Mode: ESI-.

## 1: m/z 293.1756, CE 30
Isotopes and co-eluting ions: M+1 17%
s (>25%): [293.1766 [C17H25O4- precursor]; 249.1846; 193.1597 [C13H21O-]; 61.9883]
m (5-25%): [236.1050 [C13H16O4-•]; 221.1547 [C14H21O2-]; 208.0727; 192.1157 [C12H16O2-•]; 112.9856; 59.0139 [C2H3O2-]]
w (<5%): [220.1469; 211.9286; 194.1628; 166.0622; 63.9924]
Call: Ion formula C17H25O4-; adduct and structure open. A better scan would help confirm this. Confidence 0.93. tR 1320 s.

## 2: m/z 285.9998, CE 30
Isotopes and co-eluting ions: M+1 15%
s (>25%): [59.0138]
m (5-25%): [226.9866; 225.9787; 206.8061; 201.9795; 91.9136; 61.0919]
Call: Tentative formulas, best first: C14H8NO2S2- (score 0.69, explains 70%). If right, neutral C14H9NO2S2, [M-H]-. Neutral losses: C2H4O2 to 225.9787. tR 1320 s.

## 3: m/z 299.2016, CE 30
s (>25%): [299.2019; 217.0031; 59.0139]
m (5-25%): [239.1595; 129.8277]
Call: Tentative composition C20H27O2-. A better scan would help confirm this. The spectrum may be mixed. tR 1320 s.

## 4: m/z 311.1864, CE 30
s (>25%): [267.1967 [C16H27O3-]; 223.2076 [C15H27O-]; 83.0250]
m (5-25%): [274.0293; 151.8874]
Call: Ion C17H27O5-, likely [M-H]- of C17H28O5; structure open. Confidence 0.74. The spectrum may be mixed. tR 1320 s.
Ranked candidates for C17H28O5 [M-H]-: COC(C)(C)CCCC(C)CC=C(C(=O)O)C(C)=CC(=O)O (36%); 5-oxo-2-(1-oxododecan-2-yl)oxolane-2-carboxylic acid, CCCCCCCCCCC(C=O)C1(C(=O)O)CCC(=O)O1 (6%); none of these (58%)

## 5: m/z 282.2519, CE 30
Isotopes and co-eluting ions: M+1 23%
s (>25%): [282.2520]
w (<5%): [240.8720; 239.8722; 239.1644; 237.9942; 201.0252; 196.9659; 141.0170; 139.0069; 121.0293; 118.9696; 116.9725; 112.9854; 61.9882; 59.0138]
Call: Tentative composition C18H33O2-. The selected precursor is its M+1 isotope peak. tR 1320 s.

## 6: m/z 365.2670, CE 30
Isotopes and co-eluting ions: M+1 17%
s (>25%): [283.2644 [C18H35O2-]]
m (5-25%): [365.2662 [C20H38NaO4- precursor]; 356.1549; 119.9477; 59.0139 [C2H3O2-]]
Call: Tentative composition C20H38NaO4-. Another ion of the same compound would help confirm this. Confidence 0.78. tR 1320 s.

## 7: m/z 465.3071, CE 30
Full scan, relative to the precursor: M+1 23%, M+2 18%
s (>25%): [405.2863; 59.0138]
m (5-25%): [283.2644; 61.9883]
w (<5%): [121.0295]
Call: Tentative formulas, best first: C23H45O9- (score 0.76, explains 67%); C24H49O4S2- (score 0.15, explains 71%). Assuming C23H45O9-: assigned ions: 405.2863 C21H41O7-, 283.2644 C18H35O2-, 121.0295 C7H5O2-, 59.0138 C2H3O2-. Neutral losses: C2H4O2 to 405.2863. tR 1321 s.

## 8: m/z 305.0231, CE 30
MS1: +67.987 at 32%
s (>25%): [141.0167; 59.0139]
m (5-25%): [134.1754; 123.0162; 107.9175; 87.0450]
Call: Probably not a sample metabolite as such: salt cluster ion, C8H12O8Na3-. Confidence 0.96. tR 1321 s.

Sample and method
Organism: Caenorhabditis elegans
MS platform: Thermo Orbitrap ID-X Tribrid
Method: negative mode lipidomics, C18
Time: day 1 adult
Medium: NGM plates with OP50, 51 mM NaCl
Genotype: osm-8(dr170) mutant
Material: whole worms (day 1 adults)
Sample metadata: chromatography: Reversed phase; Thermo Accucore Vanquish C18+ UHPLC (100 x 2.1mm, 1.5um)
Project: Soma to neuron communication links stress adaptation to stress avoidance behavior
